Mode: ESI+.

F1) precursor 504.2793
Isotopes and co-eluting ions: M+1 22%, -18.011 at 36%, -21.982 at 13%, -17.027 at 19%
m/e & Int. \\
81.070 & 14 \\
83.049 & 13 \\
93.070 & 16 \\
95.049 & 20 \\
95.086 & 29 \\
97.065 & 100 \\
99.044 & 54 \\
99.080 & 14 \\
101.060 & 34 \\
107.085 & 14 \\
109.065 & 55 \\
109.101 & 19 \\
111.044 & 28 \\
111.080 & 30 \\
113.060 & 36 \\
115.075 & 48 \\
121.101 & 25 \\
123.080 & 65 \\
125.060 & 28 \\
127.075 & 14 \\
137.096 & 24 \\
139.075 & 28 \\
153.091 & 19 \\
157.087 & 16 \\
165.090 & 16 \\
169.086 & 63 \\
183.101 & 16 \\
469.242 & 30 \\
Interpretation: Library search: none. Tentative formulas, best first: C24H42NO10+ 0.74. The first would be C24H38O10 as [M+NH4]+. Under C24H42NO10+: fragment formulas: 469.242 C24H37O9+, 183.101 C10H15O3+, 169.086 C9H13O3+, 165.090 C10H13O2+, 153.091 C9H13O2+, 139.075 C8H11O2+, 137.096 C9H13O+, 127.075 C7H11O2+, 125.060 C7H9O2+, 115.075 C6H11O2+, 113.060 C6H9O2+, 111.080 C7H11O+, 111.044 C6H7O2+, 109.101 C8H13+, 109.065 C7H9O+, 107.085 C8H11+, 101.060 C5H9O2+, 99.080 C6H11O+, 99.044 C5H7O2+, 97.065 C6H9O+, 95.086 C7H11+, 95.049 C6H7O+, 93.070 C7H9+, 83.049 C5H7O+, 81.070 C6H9+. Neutral losses: H2O + NH3 to 469.242. Retention time: 1.5 min. CE 32.

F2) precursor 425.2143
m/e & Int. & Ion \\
95.049 & 4 & C6H7O+ \\
95.086 & 5 & C7H11+ \\
97.065 & 13 & C6H9O+ \\
99.044 & 8 & C5H7O2+ \\
101.060 & 5 & C5H9O2+ \\
107.085 & 4 & C8H11+ \\
109.065 & 8 & C7H9O+ \\
111.044 & 4 & C6H7O2+ \\
111.080 & 5 & C7H11O+ \\
113.059 & 7 & C6H9O2+ \\
115.075 & 4 & C6H11O2+ \\
121.101 & 5 &  \\
123.042 & 9 & C5H8NaO2+ \\
123.055 & 9 &  \\
123.080 & 14 &  \\
137.096 & 5 & C9H13O+ \\
139.075 & 6 & C8H11O2+ \\
169.086 & 5 & C9H13O3+ \\
181.084 & 8 & C8H14NaO3+ \\
193.084 & 5 & C9H14NaO3+ \\
209.078 & 4 & C9H14NaO4+ \\
223.094 & 4 & C10H16NaO4+ \\
237.109 & 4 & C11H18NaO4+ \\
251.125 & 4 & C12H20NaO4+ \\
267.121 & 4 &  \\
293.136 & 8 & C14H22NaO5+ \\
295.151 & 7 & C14H24NaO5+ \\
425.212 & 100 & C20H34NaO8+ (precursor) \\
Interpretation: Ion C20H34NaO8+, likely [M+Na]+ of C20H34O8; structure open. A better scan would help confirm this. The spectrum may be mixed. Retention time: 1.6 min. CE 32.

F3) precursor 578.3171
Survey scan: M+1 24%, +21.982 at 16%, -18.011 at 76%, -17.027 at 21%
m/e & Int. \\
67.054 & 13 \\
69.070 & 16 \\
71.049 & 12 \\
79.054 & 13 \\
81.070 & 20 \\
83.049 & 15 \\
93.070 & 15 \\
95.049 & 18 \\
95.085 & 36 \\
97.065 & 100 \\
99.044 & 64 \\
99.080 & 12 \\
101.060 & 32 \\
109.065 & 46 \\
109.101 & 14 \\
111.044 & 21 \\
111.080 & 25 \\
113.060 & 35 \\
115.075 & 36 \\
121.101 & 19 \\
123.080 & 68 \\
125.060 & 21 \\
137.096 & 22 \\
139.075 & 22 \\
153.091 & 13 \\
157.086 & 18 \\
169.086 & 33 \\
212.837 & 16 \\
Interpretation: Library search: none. Tentative formulas, best first: C27H48NO12+ 0.47. Low-mass fragments fit 157.086 C8H13O3+, 109.101 C8H13+, 95.085 C7H11+, 93.070 C7H9+, 81.070 C6H9+, 79.054 C6H7+, 69.070 C5H9+, 67.054 C5H7+. Retention time: 1.6 min. CE 32.

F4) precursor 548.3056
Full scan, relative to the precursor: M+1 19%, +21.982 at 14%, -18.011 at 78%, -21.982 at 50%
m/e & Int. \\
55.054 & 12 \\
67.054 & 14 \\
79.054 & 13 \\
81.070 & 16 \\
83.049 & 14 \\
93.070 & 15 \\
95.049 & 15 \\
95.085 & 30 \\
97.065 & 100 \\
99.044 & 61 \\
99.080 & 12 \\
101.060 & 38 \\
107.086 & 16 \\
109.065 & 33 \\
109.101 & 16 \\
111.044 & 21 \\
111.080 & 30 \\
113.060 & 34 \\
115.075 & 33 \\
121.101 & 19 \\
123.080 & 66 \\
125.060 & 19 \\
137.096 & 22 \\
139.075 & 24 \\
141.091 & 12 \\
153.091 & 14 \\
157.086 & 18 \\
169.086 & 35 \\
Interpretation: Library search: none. No confident formula. Low-mass fragments fit 157.086 C8H13O3+, 109.101 C8H13+, 107.086 C8H11+, 95.085 C7H11+, 93.070 C7H9+, 83.049 C5H7O+, 81.070 C6H9+, 79.054 C6H7+, 67.054 C5H7+, 55.054 C4H7+. Retention time: 1.6 min. CE 32.

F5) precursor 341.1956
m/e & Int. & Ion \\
81.070 & 26 & C6H9+ \\
93.070 & 22 & C7H9+ \\
95.085 & 47 & C7H11+ \\
97.065 & 100 & C6H9O+ \\
99.044 & 66 & C5H7O2+ \\
101.060 & 38 & C5H9O2+ \\
107.086 & 23 & C8H11+ \\
109.065 & 65 & C7H9O+ \\
109.101 & 34 & C8H13+ \\
111.044 & 38 & C6H7O2+ \\
111.080 & 39 & C7H11O+ \\
113.060 & 52 & C6H9O2+ \\
115.075 & 34 & C6H11O2+ \\
119.085 & 22 & C9H11+ \\
121.101 & 33 &  \\
123.080 & 98 &  \\
125.059 & 31 & C7H9O2+ \\
137.096 & 51 & C9H13O+ \\
139.075 & 38 & C8H11O2+ \\
153.090 & 26 & C9H13O2+ \\
155.070 & 21 & C8H11O3+ \\
169.086 & 49 & C9H13O3+ \\
179.106 & 27 & C11H15O2+ \\
209.057 & 22 &  \\
211.094 & 22 &  \\
305.174 & 25 & C18H25O4+ loss of 2 H2O \\
323.184 & 45 & C18H27O5+ loss of H2O \\
341.196 & 64 & C18H29O6+ (precursor) \\
Interpretation: Ion formula probably C18H29O6+. The spectrum may be mixed. Retention time: 1.6 min. CE 32.

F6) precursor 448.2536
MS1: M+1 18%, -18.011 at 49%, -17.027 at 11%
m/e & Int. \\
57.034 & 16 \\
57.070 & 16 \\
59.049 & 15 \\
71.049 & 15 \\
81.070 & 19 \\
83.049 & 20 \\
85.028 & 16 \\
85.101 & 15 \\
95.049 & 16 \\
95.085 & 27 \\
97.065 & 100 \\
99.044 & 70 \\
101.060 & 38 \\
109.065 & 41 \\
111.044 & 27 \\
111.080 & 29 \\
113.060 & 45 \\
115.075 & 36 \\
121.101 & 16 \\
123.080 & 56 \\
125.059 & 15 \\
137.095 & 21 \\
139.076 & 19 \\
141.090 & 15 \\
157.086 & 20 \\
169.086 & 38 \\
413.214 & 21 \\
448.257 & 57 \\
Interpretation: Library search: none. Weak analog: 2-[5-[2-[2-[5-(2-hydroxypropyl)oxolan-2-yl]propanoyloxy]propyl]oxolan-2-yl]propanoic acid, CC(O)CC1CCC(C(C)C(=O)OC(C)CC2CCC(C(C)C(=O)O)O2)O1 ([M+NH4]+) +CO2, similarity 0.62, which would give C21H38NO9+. Tentative formulas, best first: C21H38NO9+ 0.77. The first would be C21H34O9 as [M+NH4]+. Under C21H38NO9+: main product ions: 413.214 C21H33O8+, 169.086 C9H13O3+, 157.086 C8H13O3+, 141.090 C8H13O2+, 139.076 C8H11O2+, 137.095 C9H13O+, 125.059 C7H9O2+, 115.075 C6H11O2+, 113.060 C6H9O2+, 111.080 C7H11O+, 111.044 C6H7O2+, 109.065 C7H9O+, 101.060 C5H9O2+, 99.044 C5H7O2+, 97.065 C6H9O+, 95.085 C7H11+, 95.049 C6H7O+, 85.101 C6H13+, 85.028 C4H5O2+, 83.049 C5H7O+, 81.070 C6H9+, 71.049 C4H7O+, 59.049 C3H7O+, 57.070 C4H9+, 57.034 C3H5O+. Neutral losses: H2O + NH3 to 413.214. Retention time: 1.6 min. CE 32.

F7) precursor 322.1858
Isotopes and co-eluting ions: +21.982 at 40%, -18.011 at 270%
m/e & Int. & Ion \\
55.054 & 16 & C4H7+ \\
57.034 & 25 & C3H5O+ \\
59.049 & 26 & C3H7O+ \\
67.054 & 11 & C5H7+ \\
69.070 & 11 & C5H9+ \\
71.049 & 17 & C4H7O+ \\
73.065 & 16 & C4H9O+ \\
81.070 & 9 & C6H9+ \\
83.049 & 11 & C5H7O+ \\
85.028 & 12 & C4H5O2+ \\
85.065 & 13 & C5H9O+ \\
95.049 & 10 & C6H7O+ \\
95.086 & 20 & C7H11+ \\
97.065 & 100 & C6H9O+ \\
99.044 & 51 & C5H7O2+ \\
99.080 & 17 & C6H11O+ \\
101.060 & 43 & C5H9O2+ \\
109.065 & 14 & C7H9O+ \\
111.080 & 58 & C7H11O+ \\
113.060 & 35 & C6H9O2+ \\
115.075 & 23 & C6H11O2+ \\
123.080 & 29 &  \\
125.059 & 9 & C7H9O2+ \\
127.075 & 10 & C7H11O2+ \\
137.096 & 10 & C9H13O+ \\
139.075 & 10 & C8H11O2+ \\
157.086 & 12 & C8H13O3+ \\
287.150 & 14 & C14H23O6+ loss of H2O + NH3 \\
Interpretation: Ion C14H28NO7+, likely [M+NH4]+ of C14H24O7; structure open. Retention time: 1.6 min. CE 32.

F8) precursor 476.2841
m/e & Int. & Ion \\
55.054 & 18 & C4H7+ \\
59.049 & 13 & C3H7O+ \\
67.054 & 14 & C5H7+ \\
81.070 & 15 & C6H9+ \\
83.049 & 15 & C5H7O+ \\
89.059 & 14 & C4H9O2+ \\
93.070 & 17 & C7H9+ \\
95.049 & 18 & C6H7O+ \\
95.085 & 36 & C7H11+ \\
97.065 & 100 & C6H9O+ \\
99.044 & 74 & C5H7O2+ \\
101.060 & 39 & C5H9O2+ \\
107.085 & 17 & C8H11+ \\
109.065 & 39 & C7H9O+ \\
111.044 & 23 & C6H7O2+ \\
111.080 & 35 & C7H11O+ \\
113.059 & 42 & C6H9O2+ \\
115.075 & 35 & C6H11O2+ \\
121.101 & 25 &  \\
123.080 & 77 &  \\
125.060 & 16 & C7H9O2+ \\
127.056 & 22 &  \\
137.096 & 25 & C9H13O+ \\
139.075 & 23 & C8H11O2+ \\
141.090 & 18 & C8H13O2+ \\
153.091 & 15 & C9H13O2+ \\
157.086 & 21 & C8H13O3+ \\
169.086 & 41 & C9H13O3+ \\
Interpretation: Ion formula probably C23H42NO9+. The spectrum may be mixed. Retention time: 1.6 min. CE 32.

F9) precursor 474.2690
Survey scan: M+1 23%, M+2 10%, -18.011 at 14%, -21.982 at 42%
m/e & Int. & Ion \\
67.054 & 19 & C5H7+ \\
81.070 & 23 & C6H9+ \\
83.049 & 24 & C5H7O+ \\
85.028 & 20 & C4H5O2+ \\
93.070 & 22 & C7H9+ \\
95.049 & 19 & C6H7O+ \\
95.085 & 36 & C7H11+ \\
97.065 & 100 & C6H9O+ \\
99.044 & 66 & C5H7O2+ \\
101.060 & 35 & C5H9O2+ \\
107.085 & 21 & C8H11+ \\
109.065 & 53 & C7H9O+ \\
109.101 & 20 & C8H13+ \\
111.044 & 37 & C6H7O2+ \\
111.080 & 38 & C7H11O+ \\
113.060 & 56 & C6H9O2+ \\
115.075 & 28 & C6H11O2+ \\
121.101 & 33 &  \\
123.080 & 77 &  \\
125.059 & 23 & C7H9O2+ \\
135.080 & 18 & C9H11O+ \\
137.095 & 31 & C9H13O+ \\
139.075 & 32 & C8H11O2+ \\
153.091 & 21 & C9H13O2+ \\
155.070 & 18 & C8H11O3+ \\
169.086 & 55 & C9H13O3+ \\
179.106 & 20 & C11H15O2+ \\
439.232 & 24 &  \\
Interpretation: Ion formula probably C21H41NNaO9+. Another ion of the same compound would help confirm this. Retention time: 1.6 min. CE 32.

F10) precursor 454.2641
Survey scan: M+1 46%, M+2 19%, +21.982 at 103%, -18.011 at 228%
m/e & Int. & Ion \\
55.054 & 31 & C4H7+ \\
57.034 & 25 & C3H5O+ \\
59.049 & 25 & C3H7O+ \\
67.054 & 17 & C5H7+ \\
69.070 & 17 & C5H9+ \\
71.049 & 21 & C4H7O+ \\
81.070 & 17 & C6H9+ \\
83.049 & 17 & C5H7O+ \\
85.028 & 21 & C4H5O2+ \\
85.065 & 16 & C5H9O+ \\
93.070 & 17 & C7H9+ \\
95.049 & 20 & C6H7O+ \\
95.086 & 40 & C7H11+ \\
97.065 & 100 & C6H9O+ \\
99.044 & 73 & C5H7O2+ \\
101.060 & 44 & C5H9O2+ \\
109.065 & 23 & C7H9O+ \\
111.080 & 30 & C7H11O+ \\
113.059 & 49 & C6H9O2+ \\
115.075 & 24 & C6H11O2+ \\
121.101 & 20 &  \\
123.042 & 21 &  \\
123.080 & 61 &  \\
125.060 & 23 & C7H9O2+ \\
131.070 & 16 & C6H11O3+ \\
139.075 & 21 & C8H11O2+ \\
209.078 & 20 &  \\
325.163 & 21 & C17H25O6+ \\
Interpretation: Ion C20H40NO10+, likely [M+NH4]+ of C20H36O10; structure open. Retention time: 1.7 min. CE 32.

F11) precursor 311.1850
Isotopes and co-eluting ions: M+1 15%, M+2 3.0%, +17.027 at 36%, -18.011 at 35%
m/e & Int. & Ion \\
85.028 & 21 & C4H5O2+ \\
93.070 & 23 & C7H9+ \\
95.049 & 20 & C6H7O+ \\
95.085 & 29 & C7H11+ \\
97.065 & 56 & C6H9O+ \\
99.044 & 36 & C5H7O2+ \\
107.085 & 36 & C8H11+ \\
109.065 & 31 & C7H9O+ \\
109.101 & 31 & C8H13+ \\
111.044 & 26 & C6H7O2+ \\
111.080 & 37 & C7H11O+ \\
113.059 & 40 & C6H9O2+ \\
119.085 & 19 & C9H11+ \\
121.101 & 29 &  \\
123.042 & 24 &  \\
123.080 & 100 &  \\
125.059 & 20 & C7H9O2+ \\
125.096 & 19 & C8H13O+ \\
135.080 & 20 & C9H11O+ \\
137.059 & 17 & C8H9O2+ \\
137.096 & 31 & C9H13O+ \\
139.075 & 24 & C8H11O2+ \\
153.091 & 30 & C9H13O2+ \\
179.106 & 19 &  \\
181.084 & 19 & C6H14KN4+ \\
275.164 & 20 & C13H24KN4+ loss of 2 H2O \\
293.174 & 39 & C13H26KN4O+ loss of H2O \\
311.184 & 94 & C13H28KN4O2+ (precursor) \\
Interpretation: Ion formula probably C13H28KN4O2+. Another ion of the same compound would help confirm this. Retention time: 1.7 min. CE 32.

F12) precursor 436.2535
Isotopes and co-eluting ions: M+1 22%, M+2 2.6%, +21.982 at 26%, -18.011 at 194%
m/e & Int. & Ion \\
55.054 & 21 & C4H7+ \\
57.034 & 20 & C3H5O+ \\
59.049 & 18 & C3H7O+ \\
67.054 & 15 & C5H7+ \\
69.070 & 13 & C5H9+ \\
71.049 & 17 & C4H7O+ \\
79.054 & 11 & C6H7+ \\
81.070 & 15 & C6H9+ \\
83.049 & 17 & C5H7O+ \\
85.065 & 13 & C5H9O+ \\
95.049 & 17 & C6H7O+ \\
95.085 & 26 & C7H11+ \\
97.065 & 92 & C6H9O+ \\
99.044 & 100 & C5H7O2+ \\
99.080 & 12 & C6H11O+ \\
101.060 & 36 & C5H9O2+ \\
109.065 & 22 & C7H9O+ \\
109.101 & 14 & C8H13+ \\
111.080 & 37 & C7H11O+ \\
113.059 & 48 & C6H9O2+ \\
115.075 & 27 & C6H11O2+ \\
123.080 & 45 &  \\
131.070 & 16 & C6H11O3+ \\
137.095 & 12 & C9H13O+ \\
139.075 & 17 & C8H11O2+ \\
141.091 & 11 & C8H13O2+ \\
157.086 & 30 & C8H13O3+ \\
213.884 & 12 &  \\
Interpretation: Ion C20H38NO9+, likely [M+NH4]+ of C20H34O9; structure open. Retention time: 1.7 min. CE 32.

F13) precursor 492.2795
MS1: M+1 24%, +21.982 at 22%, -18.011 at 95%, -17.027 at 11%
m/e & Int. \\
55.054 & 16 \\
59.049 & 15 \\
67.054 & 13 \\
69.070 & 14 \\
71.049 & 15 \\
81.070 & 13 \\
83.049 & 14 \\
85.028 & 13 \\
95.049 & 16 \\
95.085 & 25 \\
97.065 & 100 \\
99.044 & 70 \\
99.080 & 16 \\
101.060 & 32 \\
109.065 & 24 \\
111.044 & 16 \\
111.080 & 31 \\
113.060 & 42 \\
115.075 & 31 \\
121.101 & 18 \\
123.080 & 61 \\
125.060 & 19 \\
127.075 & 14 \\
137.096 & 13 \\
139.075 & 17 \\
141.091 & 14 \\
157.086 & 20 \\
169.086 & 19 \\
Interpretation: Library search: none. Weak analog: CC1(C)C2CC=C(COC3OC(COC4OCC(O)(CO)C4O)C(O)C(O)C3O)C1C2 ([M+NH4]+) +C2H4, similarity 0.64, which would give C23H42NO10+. Tentative formulas, best first: C23H42NO10+ 0.45; C27H42NO5S+ 0.24. Low-mass fragments fit 157.086 C8H13O3+, 95.085 C7H11+, 85.028 C4H5O2+, 81.070 C6H9+, 69.070 C5H9+, 67.054 C5H7+, 59.049 C3H7O+, 55.054 C4H7+. Retention time: 1.7 min. CE 32.

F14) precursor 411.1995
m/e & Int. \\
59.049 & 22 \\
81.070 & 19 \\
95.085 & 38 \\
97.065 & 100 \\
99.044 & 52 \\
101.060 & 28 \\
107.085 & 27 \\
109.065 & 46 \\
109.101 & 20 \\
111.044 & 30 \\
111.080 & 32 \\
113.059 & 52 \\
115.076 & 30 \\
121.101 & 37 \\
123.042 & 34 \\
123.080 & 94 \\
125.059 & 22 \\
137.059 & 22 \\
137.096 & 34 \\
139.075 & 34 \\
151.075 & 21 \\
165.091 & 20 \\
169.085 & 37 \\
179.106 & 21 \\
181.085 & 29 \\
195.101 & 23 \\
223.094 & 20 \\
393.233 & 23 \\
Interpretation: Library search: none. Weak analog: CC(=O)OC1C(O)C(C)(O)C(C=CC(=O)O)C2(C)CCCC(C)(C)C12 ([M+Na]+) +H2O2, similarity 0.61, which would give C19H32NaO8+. Tentative formulas, best first: C19H32NaO8+ 0.19; C21H31O8+ 0.12. Low-mass fragments fit 115.076 C6H11O2+, 109.101 C8H13+, 107.085 C8H11+, 95.085 C7H11+, 81.070 C6H9+, 59.049 C3H7O+. The spectrum may be mixed. Retention time: 1.7 min. CE 32.

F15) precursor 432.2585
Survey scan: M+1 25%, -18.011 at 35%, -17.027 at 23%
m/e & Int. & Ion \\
57.034 & 15 & C3H5O+ \\
69.070 & 14 & C5H9+ \\
85.028 & 21 & C4H5O2+ \\
93.070 & 14 & C7H9+ \\
95.085 & 34 & C7H11+ \\
97.065 & 100 & C6H9O+ \\
99.044 & 85 & C5H7O2+ \\
99.080 & 20 & C6H11O+ \\
101.060 & 39 & C5H9O2+ \\
107.085 & 16 & C8H11+ \\
109.065 & 42 & C7H9O+ \\
109.101 & 21 & C8H13+ \\
111.044 & 37 & C6H7O2+ \\
111.080 & 45 & C7H11O+ \\
113.059 & 88 & C6H9O2+ \\
115.075 & 37 & C6H11O2+ \\
121.101 & 20 &  \\
123.080 & 60 &  \\
125.059 & 17 & C7H9O2+ \\
127.075 & 19 & C7H11O2+ \\
137.096 & 27 & C9H13O+ \\
139.075 & 24 & C8H11O2+ \\
153.091 & 29 & C9H13O2+ \\
157.086 & 32 & C8H13O3+ \\
169.086 & 42 & C9H13O3+ \\
397.224 & 44 &  \\
415.239 & 22 &  \\
432.257 & 60 & C21H38NO8+ (precursor) \\
Interpretation: Ion C21H38NO8+, likely [M+NH4]+ of C21H34O8; structure open. Retention time: 1.7 min. CE 32.

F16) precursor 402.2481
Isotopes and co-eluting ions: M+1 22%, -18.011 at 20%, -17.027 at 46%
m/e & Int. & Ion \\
69.070 & 22 & C5H9+ \\
81.070 & 44 & C6H9+ \\
83.049 & 22 & C5H7O+ \\
93.070 & 29 & C7H9+ \\
95.049 & 29 & C6H7O+ \\
95.085 & 56 & C7H11+ \\
97.065 & 93 & C6H9O+ \\
99.044 & 76 & C5H7O2+ \\
99.080 & 24 & C6H11O+ \\
101.060 & 31 & C5H9O2+ \\
107.085 & 37 & C8H11+ \\
109.065 & 64 & C7H9O+ \\
109.101 & 39 & C8H13+ \\
111.044 & 50 & C6H7O2+ \\
111.080 & 44 & C7H11O+ \\
113.059 & 58 & C6H9O2+ \\
121.101 & 43 &  \\
123.080 & 100 &  \\
123.117 & 76 &  \\
125.060 & 27 & C7H9O2+ \\
127.075 & 25 & C7H11O2+ \\
137.096 & 57 & C9H13O+ \\
139.075 & 46 & C8H11O2+ \\
153.091 & 24 & C9H13O2+ \\
169.085 & 38 & C9H13O3+ \\
367.215 & 38 &  \\
385.183 & 32 &  \\
385.233 & 33 &  \\
Interpretation: Ion formula probably C20H36NO7+. Retention time: 1.7 min. CE 32.

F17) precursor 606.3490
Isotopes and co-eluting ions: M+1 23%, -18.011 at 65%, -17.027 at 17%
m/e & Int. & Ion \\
55.054 & 14 & C4H7+ \\
59.049 & 13 & C3H7O+ \\
67.054 & 14 & C5H7+ \\
69.070 & 11 & C5H9+ \\
71.049 & 12 & C4H7O+ \\
81.070 & 15 & C6H9+ \\
83.049 & 15 & C5H7O+ \\
93.070 & 15 & C7H9+ \\
95.049 & 16 & C6H7O+ \\
95.085 & 31 & C7H11+ \\
97.065 & 100 & C6H9O+ \\
99.044 & 72 & C5H7O2+ \\
99.080 & 14 & C6H11O+ \\
101.060 & 32 & C5H9O2+ \\
107.085 & 13 & C8H11+ \\
109.065 & 28 & C7H9O+ \\
109.101 & 14 & C8H13+ \\
111.080 & 26 & C7H11O+ \\
113.060 & 35 & C6H9O2+ \\
115.075 & 28 & C6H11O2+ \\
121.101 & 18 &  \\
123.080 & 59 &  \\
125.060 & 15 & C7H9O2+ \\
137.096 & 23 & C9H13O+ \\
139.075 & 19 & C8H11O2+ \\
153.091 & 13 & C9H13O2+ \\
157.086 & 20 & C8H13O3+ \\
169.086 & 18 & C9H13O3+ \\
Interpretation: Ion formula probably C29H52NO12+. Retention time: 1.7 min. CE 32.

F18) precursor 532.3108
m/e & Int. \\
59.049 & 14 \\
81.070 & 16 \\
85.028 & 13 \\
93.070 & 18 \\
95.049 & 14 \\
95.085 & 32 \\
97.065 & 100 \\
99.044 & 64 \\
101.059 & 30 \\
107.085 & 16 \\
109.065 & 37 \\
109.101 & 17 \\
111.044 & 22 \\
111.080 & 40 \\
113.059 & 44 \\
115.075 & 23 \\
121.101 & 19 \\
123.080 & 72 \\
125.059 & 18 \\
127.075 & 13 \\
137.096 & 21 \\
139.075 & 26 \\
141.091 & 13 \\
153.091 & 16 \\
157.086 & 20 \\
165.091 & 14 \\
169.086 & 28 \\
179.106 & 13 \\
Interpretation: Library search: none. Tentative formulas, best first: C26H46NO10+ 0.52. Under C26H46NO10+: main product ions: 179.106 C11H15O2+, 169.086 C9H13O3+, 165.091 C10H13O2+, 157.086 C8H13O3+, 153.091 C9H13O2+, 141.091 C8H13O2+, 139.075 C8H11O2+, 137.096 C9H13O+, 127.075 C7H11O2+, 125.059 C7H9O2+, 115.075 C6H11O2+, 113.059 C6H9O2+, 111.080 C7H11O+, 111.044 C6H7O2+, 109.101 C8H13+, 109.065 C7H9O+, 107.085 C8H11+, 101.059 C5H9O2+, 99.044 C5H7O2+, 97.065 C6H9O+, 95.085 C7H11+, 95.049 C6H7O+, 93.070 C7H9+, 85.028 C4H5O2+, 81.070 C6H9+, 59.049 C3H7O+. The spectrum may be mixed. Retention time: 1.7 min. CE 32.

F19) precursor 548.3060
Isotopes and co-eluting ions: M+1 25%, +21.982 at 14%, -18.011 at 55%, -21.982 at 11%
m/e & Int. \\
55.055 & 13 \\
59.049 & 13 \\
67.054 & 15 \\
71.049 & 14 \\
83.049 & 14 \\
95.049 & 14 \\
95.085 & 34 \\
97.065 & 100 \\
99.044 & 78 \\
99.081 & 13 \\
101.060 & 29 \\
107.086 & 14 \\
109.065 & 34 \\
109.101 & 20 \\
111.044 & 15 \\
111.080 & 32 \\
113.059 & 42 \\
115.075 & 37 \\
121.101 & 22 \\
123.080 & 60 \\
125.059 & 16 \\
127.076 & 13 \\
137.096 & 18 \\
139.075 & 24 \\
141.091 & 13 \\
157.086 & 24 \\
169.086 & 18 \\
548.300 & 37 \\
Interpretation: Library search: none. Tentative formulas, best first: C26H46NO11+ 0.45. Low-mass fragments fit 157.086 C8H13O3+, 141.091 C8H13O2+, 127.076 C7H11O2+, 109.101 C8H13+, 107.086 C8H11+, 99.081 C6H11O+, 95.085 C7H11+, 67.054 C5H7+, 59.049 C3H7O+, 55.055 C4H7+. Retention time: 1.8 min. CE 32.

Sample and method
Organism or sample type: Mus musculus
Mass spectrometer: Thermo Q Exactive HF hybrid Orbitrap
Medium: standard chow diet
Material: liver
Study: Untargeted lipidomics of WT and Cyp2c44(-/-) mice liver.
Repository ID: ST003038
